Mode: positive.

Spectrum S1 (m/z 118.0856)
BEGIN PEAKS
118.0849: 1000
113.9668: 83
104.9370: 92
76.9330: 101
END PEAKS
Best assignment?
The ion is C5H12NO2+. This scan alone may not settle the call. Retention time: 346 s.

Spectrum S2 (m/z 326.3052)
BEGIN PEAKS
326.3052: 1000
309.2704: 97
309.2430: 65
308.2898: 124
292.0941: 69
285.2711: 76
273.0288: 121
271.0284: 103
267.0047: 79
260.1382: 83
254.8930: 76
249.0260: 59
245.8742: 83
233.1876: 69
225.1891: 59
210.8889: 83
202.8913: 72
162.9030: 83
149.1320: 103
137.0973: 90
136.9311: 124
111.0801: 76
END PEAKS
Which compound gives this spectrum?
Tentative composition C20H40NO2+. Retention time: 373 s.

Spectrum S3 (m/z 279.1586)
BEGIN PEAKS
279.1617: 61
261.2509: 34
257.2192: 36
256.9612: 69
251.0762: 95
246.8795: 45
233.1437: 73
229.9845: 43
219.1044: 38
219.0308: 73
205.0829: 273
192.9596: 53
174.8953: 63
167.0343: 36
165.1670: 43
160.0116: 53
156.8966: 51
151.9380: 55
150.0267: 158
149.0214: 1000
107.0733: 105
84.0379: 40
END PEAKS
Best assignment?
The ion is C16H23O4+. This scan alone may not settle the call. Much of the strong signal is not assigned to this ion. Retention time: 304 s.

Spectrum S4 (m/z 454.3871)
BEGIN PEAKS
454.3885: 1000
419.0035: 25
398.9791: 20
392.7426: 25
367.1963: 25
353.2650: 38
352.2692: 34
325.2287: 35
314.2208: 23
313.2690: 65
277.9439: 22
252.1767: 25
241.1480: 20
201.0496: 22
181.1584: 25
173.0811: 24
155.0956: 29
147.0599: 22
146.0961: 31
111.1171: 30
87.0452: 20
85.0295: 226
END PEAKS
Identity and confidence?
Tentative composition C27H52NO4+. This scan alone may not settle the call. Retention time: 366 s.

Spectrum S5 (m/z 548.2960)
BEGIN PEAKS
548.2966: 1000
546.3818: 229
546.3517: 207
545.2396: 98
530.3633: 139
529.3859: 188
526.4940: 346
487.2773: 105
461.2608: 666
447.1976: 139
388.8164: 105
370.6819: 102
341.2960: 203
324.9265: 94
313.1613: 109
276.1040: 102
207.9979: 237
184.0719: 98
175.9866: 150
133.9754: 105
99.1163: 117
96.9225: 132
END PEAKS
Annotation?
Tentative composition C24H48NNaO9P+. Retention time: 325 s.

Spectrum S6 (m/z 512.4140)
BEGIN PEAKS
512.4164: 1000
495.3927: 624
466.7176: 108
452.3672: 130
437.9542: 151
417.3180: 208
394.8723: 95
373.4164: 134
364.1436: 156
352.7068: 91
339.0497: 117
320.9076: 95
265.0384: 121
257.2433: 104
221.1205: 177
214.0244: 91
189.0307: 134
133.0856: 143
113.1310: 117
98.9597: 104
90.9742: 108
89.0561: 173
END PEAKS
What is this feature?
Tentative composition C26H58NO8+. This scan alone may not settle the call. Retention time: 343 s.

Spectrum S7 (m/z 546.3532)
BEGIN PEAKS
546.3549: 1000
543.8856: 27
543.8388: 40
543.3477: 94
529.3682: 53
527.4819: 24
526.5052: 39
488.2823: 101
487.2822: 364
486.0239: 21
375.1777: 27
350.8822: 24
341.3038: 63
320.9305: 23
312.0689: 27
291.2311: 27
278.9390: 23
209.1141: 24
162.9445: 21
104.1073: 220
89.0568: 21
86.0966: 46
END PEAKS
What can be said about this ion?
Small ions: 104.1073 C5H14NO+, 86.0966 C5H12N+. Often a marker: 104.1073 (choline); isomers are possible. Retention time: 320 s.

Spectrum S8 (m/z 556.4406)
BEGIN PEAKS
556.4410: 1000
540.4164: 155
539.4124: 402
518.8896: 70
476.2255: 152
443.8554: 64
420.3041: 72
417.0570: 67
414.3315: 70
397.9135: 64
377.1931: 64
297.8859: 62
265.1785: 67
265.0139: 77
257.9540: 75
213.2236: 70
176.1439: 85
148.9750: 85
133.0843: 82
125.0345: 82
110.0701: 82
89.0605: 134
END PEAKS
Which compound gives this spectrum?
Tentative composition C28H62NO9+. Retention time: 341 s.

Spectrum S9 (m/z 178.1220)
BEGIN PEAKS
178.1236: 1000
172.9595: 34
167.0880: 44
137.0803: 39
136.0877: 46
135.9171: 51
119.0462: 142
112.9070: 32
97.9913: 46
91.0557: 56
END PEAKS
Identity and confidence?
Tentative composition C11H16NO+. Retention time: 361 s.

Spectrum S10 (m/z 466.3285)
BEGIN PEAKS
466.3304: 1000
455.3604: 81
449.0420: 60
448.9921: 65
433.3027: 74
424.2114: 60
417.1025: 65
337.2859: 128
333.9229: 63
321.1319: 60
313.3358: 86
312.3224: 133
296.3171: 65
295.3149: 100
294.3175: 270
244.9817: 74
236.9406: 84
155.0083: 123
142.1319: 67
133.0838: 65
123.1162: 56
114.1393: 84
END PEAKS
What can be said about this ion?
Tentative composition C23H49NO6P+. Retention time: 335 s.

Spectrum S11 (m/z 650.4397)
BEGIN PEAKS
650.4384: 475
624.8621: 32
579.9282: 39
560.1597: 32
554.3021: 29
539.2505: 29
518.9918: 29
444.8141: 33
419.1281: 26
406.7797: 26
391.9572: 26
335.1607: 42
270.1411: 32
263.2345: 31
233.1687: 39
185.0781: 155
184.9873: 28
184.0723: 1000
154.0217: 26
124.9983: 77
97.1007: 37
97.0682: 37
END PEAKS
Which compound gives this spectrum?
Tentatively the lipid PC 25:1;O (C33H64NO9P, [M+H]+). This scan alone may not settle the call. Retention time: 359 s.
Fragment ions: 650.4384 = C33H65NO9P+ precursor | 335.1607 = C15H28O6P+ | 184.0723 = C5H15NO4P+

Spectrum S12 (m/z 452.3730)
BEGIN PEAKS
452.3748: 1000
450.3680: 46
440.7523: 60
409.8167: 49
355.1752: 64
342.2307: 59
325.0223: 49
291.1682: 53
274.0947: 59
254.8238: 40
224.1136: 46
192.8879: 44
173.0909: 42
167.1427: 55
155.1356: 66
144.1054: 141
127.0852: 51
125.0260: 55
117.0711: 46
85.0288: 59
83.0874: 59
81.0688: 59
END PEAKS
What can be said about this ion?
Tentative composition C27H50NO4+. This scan alone may not settle the call. Retention time: 322 s.

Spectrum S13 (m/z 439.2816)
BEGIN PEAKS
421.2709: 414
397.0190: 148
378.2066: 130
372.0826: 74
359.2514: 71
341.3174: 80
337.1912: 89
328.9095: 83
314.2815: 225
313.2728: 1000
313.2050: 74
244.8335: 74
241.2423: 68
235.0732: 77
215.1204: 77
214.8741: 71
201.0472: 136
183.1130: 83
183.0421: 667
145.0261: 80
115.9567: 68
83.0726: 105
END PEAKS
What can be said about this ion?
Tentative composition C21H44O7P+. Likely class: Glycerophospholipids. Retention time: 369 s.
Fragment ions: 421.2709 = C21H42O6P+ | 337.1912 = C19H30O3P+ | 313.2728 = C19H37O3+ | 235.0732 = C9H16O5P+ | 183.0421 = C5H12O5P+ | 145.0261 = C2H10O5P+
Candidates for C21H43O7P [M+H]+, with the chance of each: 39% CCCCCCCCCCCCCCCC(=O)OCC(O)COP(=O)(O)OCC | 6% CCCCCCCCCCCCCCCC(=O)OCC(O)COP(=O)(OC)OC | 55% other

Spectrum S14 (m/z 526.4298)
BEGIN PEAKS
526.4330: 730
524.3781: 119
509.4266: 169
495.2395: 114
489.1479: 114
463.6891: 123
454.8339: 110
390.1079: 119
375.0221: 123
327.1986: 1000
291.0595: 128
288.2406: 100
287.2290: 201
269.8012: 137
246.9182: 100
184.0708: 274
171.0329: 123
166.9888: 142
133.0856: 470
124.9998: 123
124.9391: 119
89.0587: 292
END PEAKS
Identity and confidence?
Small ions: 133.0856 C6H13O3+, 89.0587 C4H9O2+. Often a marker: 133.0856 (polyethylene glycol unit), 89.0587 (polyethylene glycol unit); isomers are possible. Retention time: 371 s.

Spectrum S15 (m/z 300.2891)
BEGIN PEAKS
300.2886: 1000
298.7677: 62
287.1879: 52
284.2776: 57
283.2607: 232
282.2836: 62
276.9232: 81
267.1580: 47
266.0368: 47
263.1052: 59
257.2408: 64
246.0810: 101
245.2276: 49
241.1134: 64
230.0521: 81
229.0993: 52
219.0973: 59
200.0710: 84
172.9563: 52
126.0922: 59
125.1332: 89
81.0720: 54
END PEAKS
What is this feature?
Tentative composition C18H38NO2+. Retention time: 354 s.

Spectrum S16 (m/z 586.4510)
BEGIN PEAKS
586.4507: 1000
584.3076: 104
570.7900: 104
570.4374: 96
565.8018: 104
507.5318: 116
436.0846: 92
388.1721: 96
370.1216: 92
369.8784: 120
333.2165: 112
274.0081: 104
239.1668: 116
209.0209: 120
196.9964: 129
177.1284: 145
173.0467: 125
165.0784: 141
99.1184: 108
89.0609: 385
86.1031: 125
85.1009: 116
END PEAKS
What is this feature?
Tentative composition C29H64NO10+. This spectrum alone may not be enough to confirm it. Retention time: 304 s.

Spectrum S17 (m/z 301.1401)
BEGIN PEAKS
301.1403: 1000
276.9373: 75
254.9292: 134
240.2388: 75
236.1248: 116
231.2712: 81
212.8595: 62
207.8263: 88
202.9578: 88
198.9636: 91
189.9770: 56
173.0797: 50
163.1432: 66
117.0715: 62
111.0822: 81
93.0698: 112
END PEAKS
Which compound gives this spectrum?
Tentative composition C16H22NaO4+. This ion alone may not settle the call. Retention time: 304 s.

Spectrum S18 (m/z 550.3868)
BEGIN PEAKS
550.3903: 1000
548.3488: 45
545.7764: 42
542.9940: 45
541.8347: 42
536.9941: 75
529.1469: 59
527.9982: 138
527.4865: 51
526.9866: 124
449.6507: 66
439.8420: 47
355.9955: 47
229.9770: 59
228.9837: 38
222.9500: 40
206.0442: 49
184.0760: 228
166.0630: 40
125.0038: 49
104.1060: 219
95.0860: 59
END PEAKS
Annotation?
Small ions: 104.1060 C5H14NO+, 95.0860 C7H11+. Often a marker: 104.1060 (choline); isomers are possible. Retention time: 333 s.

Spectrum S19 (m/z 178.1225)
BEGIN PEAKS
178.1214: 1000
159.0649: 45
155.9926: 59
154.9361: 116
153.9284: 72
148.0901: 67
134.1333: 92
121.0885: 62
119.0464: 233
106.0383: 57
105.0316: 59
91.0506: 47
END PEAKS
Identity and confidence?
Likely formula C11H15NO ([M+H]+, ion C11H16NO+). Retention time: 329 s.

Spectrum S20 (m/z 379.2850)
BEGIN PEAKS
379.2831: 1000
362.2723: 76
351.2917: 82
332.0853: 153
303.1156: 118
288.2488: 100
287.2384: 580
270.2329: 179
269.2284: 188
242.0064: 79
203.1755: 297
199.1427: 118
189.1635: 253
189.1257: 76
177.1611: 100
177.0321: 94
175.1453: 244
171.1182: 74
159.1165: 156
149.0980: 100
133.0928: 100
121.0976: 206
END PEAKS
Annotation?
Tentative composition C23H39O4+. Retention time: 372 s.

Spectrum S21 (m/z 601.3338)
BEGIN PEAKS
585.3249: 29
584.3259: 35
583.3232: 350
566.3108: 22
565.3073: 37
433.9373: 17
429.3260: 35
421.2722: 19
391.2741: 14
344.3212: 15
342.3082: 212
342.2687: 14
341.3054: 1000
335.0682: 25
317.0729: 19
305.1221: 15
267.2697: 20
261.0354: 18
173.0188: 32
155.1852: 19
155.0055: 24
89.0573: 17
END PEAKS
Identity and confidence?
Tentatively the lipid LPI 18:0 (C27H53O12P, [M+H]+). This scan alone may not settle the call. Retention time: 331 s.
Fragment ions: 583.3232 = C27H52O11P+ | 341.3054 = C21H41O3+

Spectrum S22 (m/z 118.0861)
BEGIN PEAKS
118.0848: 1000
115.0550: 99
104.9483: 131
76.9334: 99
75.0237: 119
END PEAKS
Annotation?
The ion is C5H12NO2+. Retention time: 320 s.

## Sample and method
Sample origin: Mus musculus
Mass spectrometer: maXis
Health: autism spectrum disorder model
Dataset: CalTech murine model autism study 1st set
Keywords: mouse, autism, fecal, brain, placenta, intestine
